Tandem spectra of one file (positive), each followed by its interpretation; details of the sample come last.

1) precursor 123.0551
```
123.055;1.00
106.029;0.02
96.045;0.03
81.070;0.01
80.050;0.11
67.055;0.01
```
[M+H]+ of C6H6N2O; best candidate, uncertain: Nicotinamide, NC(=O)c1cccnc1. Class: Pyridines and derivatives. Retention time: 396 s. Collision energy 35.
Ranked candidates for C6H6N2O [M+H]+: 0.54 Nicotinamide, NC(=O)c1cccnc1 | 0.46 none of these
Peak formulas, by exact mass: 123.055 C6H7N2O+ (precursor) | 106.029 C6H4NO+ (loss of NH3) | 96.045 C5H6NO+ (loss of HCN) | 80.050 C5H6N+ (loss of HNCO) | 67.055 C5H7+ (loss of CN2O)

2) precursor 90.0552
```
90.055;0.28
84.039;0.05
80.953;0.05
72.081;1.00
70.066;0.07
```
The ion is C3H8NO2+. A better scan would help confirm this. Much of the strong signal is not assigned to this ion. Retention time: 403 s. Collision energy 35.

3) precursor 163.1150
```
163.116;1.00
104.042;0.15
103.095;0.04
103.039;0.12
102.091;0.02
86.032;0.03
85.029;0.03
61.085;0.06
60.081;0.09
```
The ion is C7H16NO3+. The selected precursor is its M+1 isotope peak. Retention time: 354 s. Collision energy 35.

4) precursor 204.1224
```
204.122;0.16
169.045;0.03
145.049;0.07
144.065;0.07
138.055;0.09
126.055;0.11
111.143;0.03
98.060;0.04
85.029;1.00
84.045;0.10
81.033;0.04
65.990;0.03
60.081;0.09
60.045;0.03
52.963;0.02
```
[M]+ of C9H18NO4; a weak lead is Acetylcarnitine, CC(=O)OC(CC(=O)O)C[N+](C)(C)C or something close to it. Class: Fatty Acyls. Retention time: 412 s. Collision energy 35.
Ranked candidates for C9H18NO4 [M+H]+: 0.30 Acetylcarnitine, CC(=O)OC(CC(=O)O)C[N+](C)(C)C | 0.70 none of these
Peak formulas, by exact mass: 204.122 C9H18NO4+ (precursor) | 145.049 C6H9O4+ (loss of C3H9N) | 144.065 C6H10NO3+ (loss of C3H8O) | 138.055 C7H8NO2+ (loss of C2H10O2) | 126.055 C6H8NO2+ (loss of C3H10O2) | 98.060 C5H8NO+ | 85.029 C4H5O2+ | 84.045 C4H6NO+ | 60.081 C3H10N+

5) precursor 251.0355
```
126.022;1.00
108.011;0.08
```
The ion is C4H15N2O6S2+. Retention time: 377 s. Collision energy 35.
Peak formulas, by exact mass: 126.022 C2H8NO3S+ | 108.011 C2H6NO2S+

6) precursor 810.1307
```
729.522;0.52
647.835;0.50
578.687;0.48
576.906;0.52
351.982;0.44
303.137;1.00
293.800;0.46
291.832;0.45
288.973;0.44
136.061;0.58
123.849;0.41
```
[M+H]+ of C23H38N7O17P3S; best candidate, uncertain: Acetyl-CoA, CC(=O)SCCNC(=O)CCNC(=O)C(O)C(C)(C)COP(=O)(O)OP(=O)(O)OCC1OC(n2cnc3c(N)ncnc32)C(O)C1OP(=O)(O)O. Retention time: 397 s. Collision energy 35.

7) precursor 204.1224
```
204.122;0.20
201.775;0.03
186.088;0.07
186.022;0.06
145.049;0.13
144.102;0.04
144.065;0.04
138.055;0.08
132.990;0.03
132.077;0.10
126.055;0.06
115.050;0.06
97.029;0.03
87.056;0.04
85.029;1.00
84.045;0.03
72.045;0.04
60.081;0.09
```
[M]+ of C9H18NO4; a weak lead is Acetylcarnitine, CC(=O)OC(CC(=O)O)C[N+](C)(C)C or something close to it. Retention time: 389 s. Collision energy 35.
Ranked candidates for C9H18NO4 [M+H]+: 0.30 Acetylcarnitine, CC(=O)OC(CC(=O)O)C[N+](C)(C)C | 0.70 none of these
Peak formulas, by exact mass: 204.122 C9H18NO4+ (precursor) | 145.049 C6H9O4+ (loss of C3H9N) | 144.065 C6H10NO3+ (loss of C3H8O) | 138.055 C7H8NO2+ (loss of C2H10O2) | 126.055 C6H8NO2+ (loss of C3H10O2) | 85.029 C4H5O2+ | 72.045 C3H6NO+ | 60.081 C3H10N+

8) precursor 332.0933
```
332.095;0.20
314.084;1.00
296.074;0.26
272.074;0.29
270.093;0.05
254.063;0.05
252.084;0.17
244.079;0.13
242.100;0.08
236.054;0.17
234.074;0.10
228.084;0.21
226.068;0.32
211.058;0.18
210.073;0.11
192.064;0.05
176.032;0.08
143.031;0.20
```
[M+Na]+ of C11H19NO9; a weak lead is CC(=O)NC1CC(O)(C(=O)O)OC(C(O)C(O)CO)C1O or something close to it. Class: Organooxygen compounds. Retention time: 363 s. Collision energy 35.
Ranked candidates for C11H19NO9 [M+Na]+: 0.30 N-acetylneuraminate, CC(=O)NC1C(O)CC(O)(C(=O)O)OC1C(O)C(O)CO | 0.03 CC(=O)NC1CC(O)(C(=O)O)OC(C(O)C(O)CO)C1O | 0.67 none of these
Peak formulas, by exact mass: 332.095 C11H19NNaO9+ (precursor) | 314.084 C11H17NNaO8+ (loss of H2O) | 272.074 C9H15NNaO7+ (loss of C2H4O2) | 254.063 C9H13NNaO6+ (loss of C2H6O3) | 252.084 C10H15NNaO5+ (loss of CH4O4) | 244.079 C8H15NNaO6+ (loss of C3H4O3) | 242.100 C9H17NNaO5+ (loss of C2H2O4) | 228.084 C8H15NNaO5+ | 226.068 C8H13NNaO5+ | 211.058 C8H12NaO5+ | 210.073 C8H13NNaO4+ | 192.064 C8H11NNaO3+ | 143.031 C4H8NaO4+

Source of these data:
Organism or sample type: Mus musculus
MS platform: Thermo Q Exactive Orbitrap
Method: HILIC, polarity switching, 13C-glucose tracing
Genotype: wild type
Material: placenta
This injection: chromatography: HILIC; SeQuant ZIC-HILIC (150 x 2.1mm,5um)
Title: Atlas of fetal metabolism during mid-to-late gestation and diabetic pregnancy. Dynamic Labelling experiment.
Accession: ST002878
